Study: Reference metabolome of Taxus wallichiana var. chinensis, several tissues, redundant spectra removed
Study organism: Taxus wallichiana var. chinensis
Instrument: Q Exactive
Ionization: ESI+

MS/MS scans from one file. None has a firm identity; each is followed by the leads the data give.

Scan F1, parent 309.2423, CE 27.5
55.055=71[C4H7+]  67.055=42[C5H7+]  69.071=105[C5H9+]  71.086=148[C5H11+]  79.055=51[C6H7+]  81.071=164[C6H9+]
83.086=46[C6H11+]  93.070=143[C7H9+]  95.086=142[C7H11+]  97.065=58[C6H9O+]  97.101=46[C7H13+]  99.081=62[C6H11O+]
105.070=49[C8H9+]  107.086=113[C8H11+]  109.065=64[C7H9O+]  109.101=69[C8H13+]  119.085=46[C9H11+]  121.101=63[C9H13+]
123.080=18[C8H11O+]  133.101=21[C10H13+]  135.116=16[C10H15+]  149.132=21[C11H17+]  151.111=16[C10H15O+]  153.128=17[C10H17O+]
165.127=98[C11H17O+]  193.158=16[C13H21O+]  291.231=150[C19H31O2+ loss of H2O]  309.242=999[C19H33O3+ precursor]
Annotation: C19H33O3+; most likely C19H32O3 as [M+H]+. No structure assigned.
Ranked candidates for C19H32O3 [M+H]+: CCCCCc1cc(C)c(CCCCCCCCC(=O)O)o1 (0.30); 8-(3,4-dimethyl-5-pentylfuran-2-yl)octanoic acid, CCCCCc1oc(CCCCCCCC(=O)O)c(C)c1C (0.03); none of these (0.67)

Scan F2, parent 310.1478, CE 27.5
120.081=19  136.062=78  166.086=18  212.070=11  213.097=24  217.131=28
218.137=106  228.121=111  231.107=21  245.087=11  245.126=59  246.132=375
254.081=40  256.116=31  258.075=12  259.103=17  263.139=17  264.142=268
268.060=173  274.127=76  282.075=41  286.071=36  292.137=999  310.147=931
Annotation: Neutral losses: H2O to 292.137, CH2O2 to 264.142, CH2O2 + H2O to 246.132. Ranked ion formulas (unconfirmed): C16H24NO3S+ (score 0.68, explains 54%). If right, neutral C16H23NO3S, [M+H]+. Under C16H24NO3S+: peaks explained: 292.137 C16H22NO2S+, 274.127 C16H20NOS+, 264.142 C15H22NOS+, 246.132 C15H20NS+. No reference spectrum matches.

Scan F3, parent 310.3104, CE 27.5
71.086=5[C5H11+]  72.082=109[C4H10N+]  142.122=11[C8H16NO+]  302.942=5  310.310=999[C20H40NO+ precursor]
Annotation: C20H40NO+; most likely C20H39NO as [M+H]+. No structure assigned.
Ranked candidates for C20H39NO [M+H]+: 1-Hexadecanoylpyrrolidine, CCCCCCCCCCCCCCCC(=O)N1CCCC1 (0.44); none of these (0.56)

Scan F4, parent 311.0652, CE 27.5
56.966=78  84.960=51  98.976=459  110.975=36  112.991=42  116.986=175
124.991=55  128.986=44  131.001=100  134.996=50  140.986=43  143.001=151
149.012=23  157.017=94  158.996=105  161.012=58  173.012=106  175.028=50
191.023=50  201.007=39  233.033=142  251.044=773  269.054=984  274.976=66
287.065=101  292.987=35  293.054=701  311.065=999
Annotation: Neutral losses: H2O to 293.054, C2H2O to 269.054, C2H4O2 to 251.044, C6H12O6 to 131.001. No formula scored well. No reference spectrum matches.

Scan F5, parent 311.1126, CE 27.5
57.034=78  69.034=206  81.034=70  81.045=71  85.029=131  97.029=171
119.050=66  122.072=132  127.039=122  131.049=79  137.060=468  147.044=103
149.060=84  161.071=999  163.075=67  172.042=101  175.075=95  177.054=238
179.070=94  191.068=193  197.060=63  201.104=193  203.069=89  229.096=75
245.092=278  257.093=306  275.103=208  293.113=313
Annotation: By mass alone: 127.039 C6H7O3+, 122.072 C6H8N3+, 97.029 C5H5O2+. No formula scored well. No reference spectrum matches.

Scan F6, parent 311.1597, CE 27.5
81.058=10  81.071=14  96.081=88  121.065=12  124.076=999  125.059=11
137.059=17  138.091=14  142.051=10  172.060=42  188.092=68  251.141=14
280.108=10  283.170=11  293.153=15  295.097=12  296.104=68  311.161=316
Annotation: By mass alone: 124.076 C7H10NO+. Ranked ion formulas (unconfirmed): C15H23N2O5+ (score 0.45, explains 57%). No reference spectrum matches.

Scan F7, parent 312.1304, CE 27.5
84.081=10  107.050=63[C7H7O+]  115.075=16  131.049=29  132.081=20  180.088=999[C7H10N5O+]
Annotation: [M+H]+ of C12H17N5O5; best candidate, uncertain: N2,N2-Dimethylguanosine, CN(C)c1nc2c(ncn2C2OC(CO)C(O)C2O)c(=O)[nH]1.
Ranked candidates for C12H17N5O5 [M+H]+: N2,N2-Dimethylguanosine, CN(C)c1nc2c(ncn2C2OC(CO)C(O)C2O)c(=O)[nH]1 (0.53); OCCNc1ncnc2c1ncn2C1OC(CO)C(O)C1O (0.04); none of these (0.43)

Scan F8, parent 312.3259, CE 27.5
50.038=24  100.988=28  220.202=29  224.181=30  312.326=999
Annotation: Tentative composition C20H42NO+.

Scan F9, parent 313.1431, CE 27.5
57.034=74[C3H5O+]  57.071=689[C4H9+]  67.055=70[C5H7+]  69.071=101[C5H9+]  71.086=388[C5H11+]  81.070=240[C6H9+]
85.102=217[C6H13+]  95.086=285[C7H11+]  109.101=116[C8H13+]  143.086=231[C11H11+]  171.118=80[C13H15+]  173.096=70[C12H13O+]
178.078=89  181.101=218[C14H13+]  184.089=95  185.097=73[C13H13O+]  192.093=74  196.089=102[C14H12O+•]
197.096=235[C14H13O+]  199.112=660[C14H15O+]  209.097=80[C15H13O+]  211.112=999[C15H15O+]  223.111=80[C16H15O+ loss of C3H6O3]  225.128=399[C16H17O+ loss of C3H4O3]
227.107=555[C15H15O2+ loss of C4H6O2]  235.113=84[C17H15O+ loss of C2H6O3]  253.122=430[C17H17O2+ loss of C2H4O2]  313.143=234[C19H21O4+ precursor]
Annotation: Tentative composition C19H21O4+.

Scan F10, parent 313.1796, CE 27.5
79.055=72[C6H7+]  81.070=41[C6H9+]  93.070=75[C7H9+]  95.086=108[C7H11+]  105.070=115[C8H9+]  107.086=103[C8H11+]
109.065=85[C7H9O+]  119.086=81[C9H11+]  121.101=98[C9H13+]  123.080=93[C8H11O+]  133.101=93[C10H13+]  135.080=75[C9H11O+]
137.096=42[C9H13O+]  143.086=42[C11H11+]  145.101=92[C11H13+]  147.080=46[C10H11O+]  149.096=72[C10H13O+]  157.101=75[C12H13+]
159.080=64[C11H11O+]  161.096=99[C11H13O+]  163.075=41[C10H11O2+]  171.117=78[C13H15+]  199.111=84  217.123=94[C14H17O2+ loss of C6H8O]
241.123=90[C16H17O2+ loss of C4H8O]  267.173=71  295.168=130  313.179=999[C20H25O3+ precursor]
Annotation: Ion formula C20H25O3+; adduct and structure open.

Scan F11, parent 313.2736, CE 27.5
50.007=10  55.055=48[C4H7+]  57.034=131[C3H5O+]  57.071=430[C4H9+]  66.075=9  67.055=80[C5H7+]
69.071=98[C5H9+]  71.086=293[C5H11+]  81.071=127[C6H9+]  83.086=86[C6H11+]  85.102=160[C6H13+]  89.060=20
95.086=161[C7H11+]  97.101=22[C7H13+]  103.076=11  109.101=60[C8H13+]  123.117=16  257.247=39[C16H33O2+ loss of C3H4O]
313.273=999[C19H37O3+ precursor]
Annotation: Probably MG 16:0, C19H38O4, as [M+H-H2O]+.

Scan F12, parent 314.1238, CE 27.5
61.029=12  69.034=43[C4H5O+]  85.029=60[C4H5O2+]  87.045=10  97.029=29  106.066=22
108.081=999[C7H10N+]  109.029=18  117.055=74[C5H9O3+]  123.068=52  124.076=58[C7H10NO+]  134.060=66[C8H8NO+]
136.076=298[C8H10NO+]  152.071=746[C8H10NO2+]  154.086=31  314.123=987[C14H20NO7+ precursor]
Annotation: Tentative composition C14H20NO7+.
Ranked candidates for C14H21NO8 [M+H-H2O]+: Pyridoxine + O-Hex, Cc1ncc(COC2OC(CO)C(O)C(O)C2O)c(CO)c1O (0.09); Cc1ncc(COCC2OC(O)C(O)C(O)C2O)c(CO)c1O (0.05); none of these (0.86)

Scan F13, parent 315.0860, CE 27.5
272.068=54[C15H12O5+•]  300.063=536[C16H12O6+•]  315.086=999[C17H15O6+ precursor]
Annotation: C17H15O6+; most likely C17H14O6 as [M+H]+. No structure assigned.
Ranked candidates: Ermanin, COc1ccc(-c2oc3cc(O)cc(O)c3c(=O)c2OC)cc1 as [M+H]+ (0.10); Rosinidin, COc1cc(-c2oc3cc(=[O+]C)cc(O)c-3cc2O)ccc1O as [M]+ (0.06); Pectolinarigenin, COc1ccc(-c2cc(=O)c3c(O)c(OC)c(O)cc3o2)cc1 as [M+H]+ (0.06); Velutin, COc1cc(O)c2c(=O)cc(-c3ccc(O)c(OC)c3)oc2c1 as [M+H]+ (0.05); none of these (0.73)

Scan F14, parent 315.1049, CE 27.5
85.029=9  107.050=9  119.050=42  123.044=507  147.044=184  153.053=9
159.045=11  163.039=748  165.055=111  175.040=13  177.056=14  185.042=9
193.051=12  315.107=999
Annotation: Ranked ion formulas (unconfirmed): C12H20NaO8+ (score 0.50, explains 81%); C18H19O3S+ (score 0.32, explains 81%). If right, neutral C12H20O8, [M+Na]+. Under C12H20NaO8+: peaks explained: 165.055 C9H9O3+, 163.039 C9H7O3+, 147.044 C9H7O2+, 123.044 C7H7O2+, 119.050 C8H7O+. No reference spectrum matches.

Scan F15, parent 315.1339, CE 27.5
83.050=82[C5H7O+]  159.081=73[C11H11O+]  165.069=83[C13H9+]  167.085=141[C13H11+]  179.086=111[C14H11+]  180.093=90
181.101=295[C14H13+]  185.096=122[C13H13O+]  193.102=96[C15H13+]  194.109=100[C15H14+•]  195.117=95[C15H15+]  197.096=78[C14H13O+]
204.094=190[C16H12+•]  207.081=80[C15H11O+]  208.087=73  209.096=78[C15H13O+]  209.132=153[C16H17+]  211.112=104[C15H15O+]
213.126=84  219.117=191  222.104=466[C16H14O+•]  227.143=77[C16H19O+ loss of CN2O3]  237.127=999  255.112=258[C15H15N2O2+ loss of C2H4O2]
255.138=390  269.129=86[C16H17N2O2+ loss of CH2O2]  297.124=80[C17H17N2O3+ loss of H2O]  315.133=721[C17H19N2O4+ precursor]
Annotation: C17H19N2O4+; most likely C17H18N2O4 as [M+H]+. No structure assigned.
